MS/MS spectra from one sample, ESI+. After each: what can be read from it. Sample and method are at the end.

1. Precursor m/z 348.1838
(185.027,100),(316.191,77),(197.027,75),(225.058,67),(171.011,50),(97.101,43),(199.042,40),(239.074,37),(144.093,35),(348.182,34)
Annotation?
By mass alone: 97.101 C7H13+. Retention 4.8 min.

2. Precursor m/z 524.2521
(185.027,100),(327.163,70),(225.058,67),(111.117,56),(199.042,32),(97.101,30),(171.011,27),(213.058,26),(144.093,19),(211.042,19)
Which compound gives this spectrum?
Candidate ion formulas, none certain: C23H42NO10S+ (score 0.65, explains 96%). Under C23H42NO10S+: fragment formulas: 327.163 C17H27O4S+, 225.058 C11H13O3S+, 213.058 C10H13O3S+, 211.042 C10H11O3S+, 199.042 C9H11O3S+, 185.027 C8H9O3S+, 171.011 C7H7O3S+, 111.117 C8H15+, 97.101 C7H13+. Retention 4.9 min.

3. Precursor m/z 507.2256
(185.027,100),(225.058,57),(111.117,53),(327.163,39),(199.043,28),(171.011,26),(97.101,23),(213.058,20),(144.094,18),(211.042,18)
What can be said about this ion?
Neutral losses: C6H12O6 to 327.163. By mass alone: 111.117 C8H15+, 97.101 C7H13+. Candidate ion formulas, none certain: C23H39O10S+ (score 0.20, explains 100%). Retention 4.9 min.

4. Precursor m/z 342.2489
(89.060,100) C4H9O2+,(133.086,41) C6H13O3+,(131.107,34) C7H15O2+,(325.222,30) C15H33O7+,(87.081,14) C5H11O+,(177.112,11) C8H17O4+,(175.133,9) C9H19O3+,(283.175,5) C12H27O7+
Best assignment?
[M+NH4]+ of C15H32O7; best candidate, uncertain: CCCOCCOCCOCCOCCOCCOCCO. Class: Organooxygen compounds. Retention 5.3 min.
Chance of each structure for C15H32O7 [M+NH4]+: CCCOCCOCCOCCOCCOCCOCCO, p=0.64; not listed, p=0.36

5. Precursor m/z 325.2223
(89.060,100) C4H9O2+,(133.086,28) C6H13O3+,(131.107,20) C7H15O2+,(87.081,13) C5H11O+,(307.154,5),(177.112,5) C8H17O4+,(289.143,5)
What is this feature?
C15H33O7+; most likely C15H32O7 as [M+H]+. No structure assigned. Class: Organooxygen compounds. Retention 5.3 min.
Chance of each structure for C15H32O7 [M+H]+: CCCOCCOCCOCCOCCOCCOCCO, p=0.15; not listed, p=0.85

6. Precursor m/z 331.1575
(225.058,100),(185.027,85) C8H9O3S+,(144.093,46) C11H12+•,(171.011,34) C7H7O3S+,(211.042,23),(197.027,21),(199.042,19) C9H11O3S+,(97.101,19) C7H13+,(130.078,12) C10H10+•,(111.117,11) C8H15+
Annotation?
C16H27O5S+; most likely C16H26O5S as [M+H]+. No structure assigned. Retention 5.3 min.

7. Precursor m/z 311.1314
(161.096,100) C11H13O+,(223.043,45) C11H11O3S+,(142.078,40) C11H10+•,(241.053,36) C11H13O4S+,(293.139,35),(275.128,33) C16H19O4+,(247.133,29) C15H19O3+,(185.027,28) C8H9O3S+,(311.134,27) precursor,(171.011,26) C7H7O3S+
Identity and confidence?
Best ion formula, uncertain: C16H23O4S+. Retention 5.3 min.

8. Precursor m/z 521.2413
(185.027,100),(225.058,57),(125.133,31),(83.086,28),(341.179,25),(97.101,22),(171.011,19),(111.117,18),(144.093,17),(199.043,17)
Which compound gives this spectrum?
Neutral losses: C6H12O6 to 341.179. By mass alone: 125.133 C9H17+, 111.117 C8H15+, 97.101 C7H13+, 83.086 C6H11+. Candidate ion formulas, none certain: C24H41O10S+ (score 0.22, explains 100%); C26H38N2O7P+ (score 0.11, explains 97%). Retention 5.5 min.

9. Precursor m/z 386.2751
(89.060,100) C4H9O2+,(133.086,46) C6H13O3+,(131.107,31) C7H15O2+,(369.249,22) C17H37O8+,(87.081,16) C5H11O+,(175.133,13) C9H19O3+,(177.112,13) C8H17O4+,(117.091,4) C6H13O2+
What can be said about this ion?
[M+NH4]+ of C17H36O8; best candidate, uncertain: CCCOCCOCCOCCOCCOCCOCCOCCO. Class: Organooxygen compounds. Retention 5.5 min.
Chance of each structure for C17H36O8 [M+NH4]+: CCCOCCOCCOCCOCCOCCOCCOCCO, p=0.63; CC(C)OCCOCCOCCOCCOCCOCCOCCO, p=0.06; not listed, p=0.31

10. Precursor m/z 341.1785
(185.027,100) C8H9O3S+,(144.094,28) C11H12+•,(225.058,27) C11H13O3S+,(171.011,26) C7H7O3S+,(83.086,23) C6H11+,(97.101,16) C7H13+,(104.062,16) C8H8+•,(130.078,14) C10H10+•,(324.151,12),(81.070,12) C6H9+
Which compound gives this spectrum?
Best ion formula, uncertain: C18H29O4S+. Retention 5.5 min.

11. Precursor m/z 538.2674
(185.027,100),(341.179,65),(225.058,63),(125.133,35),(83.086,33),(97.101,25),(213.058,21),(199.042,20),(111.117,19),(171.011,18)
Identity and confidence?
By mass alone: 125.133 C9H17+, 111.117 C8H15+, 97.101 C7H13+, 83.086 C6H11+. Retention 5.6 min.

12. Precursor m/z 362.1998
(185.027,100) C8H9O3S+,(171.011,73) C7H7O3S+,(225.058,64),(199.042,49) C9H11O3S+,(197.027,48) C9H9O3S+,(111.117,39) C8H15+,(97.101,31) C7H13+,(144.094,30) C11H12+•,(239.074,29),(213.058,28)
Annotation?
Best ion formula, uncertain: C17H32NO5S+. Another ion of the same compound would help confirm this. Retention 5.6 min.

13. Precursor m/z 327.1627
(185.027,100) C8H9O3S+,(171.011,94) C7H7O3S+,(144.094,36) C11H12+•,(199.042,36) C9H11O3S+,(225.058,36) C11H13O3S+,(197.027,33) C9H9O3S+,(111.117,21) C8H15+,(97.101,20) C7H13+,(104.062,16) C8H8+•,(83.086,16) C6H11+
Best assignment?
C17H27O4S+; most likely C17H26O4S as [M+H]+. No structure assigned. Retention 5.6 min.

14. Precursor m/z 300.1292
(103.039,100) C4H7O3+,(247.133,20),(265.144,20),(283.155,10),(219.138,8),(79.055,8) C6H7+,(125.060,7) C7H9O2+,(95.049,6) C6H7O+,(223.134,6),(93.070,5) C7H9+
Annotation?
Best ion formula, uncertain: C10H22NO9+. The call may need more than this one scan. Retention 5.8 min.

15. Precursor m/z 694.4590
(89.060,100) C4H9O2+,(133.086,61) C6H13O3+,(87.044,18) C4H7O2+,(117.055,17) C5H9O3+,(177.112,12) C8H17O4+,(147.102,7) C7H15O3+,(103.075,6) C5H11O2+,(131.070,6) C6H11O3+,(103.039,6) C4H7O3+,(101.060,5) C5H9O2+
Which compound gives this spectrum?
C31H68NO15+; most likely C31H64O15 as [M+NH4]+. No structure assigned. Class: Organooxygen compounds. Retention 5.8 min.

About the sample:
Source given for the study: environmental samples
MS platform: Q Exactive
Study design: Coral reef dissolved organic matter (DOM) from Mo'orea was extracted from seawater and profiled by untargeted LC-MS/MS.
This injection: setting: coral reef, Mo'orea; material: seawater DOM (PPL extract); method: Q Exactive LC-MS/MS, PPL extract
Title: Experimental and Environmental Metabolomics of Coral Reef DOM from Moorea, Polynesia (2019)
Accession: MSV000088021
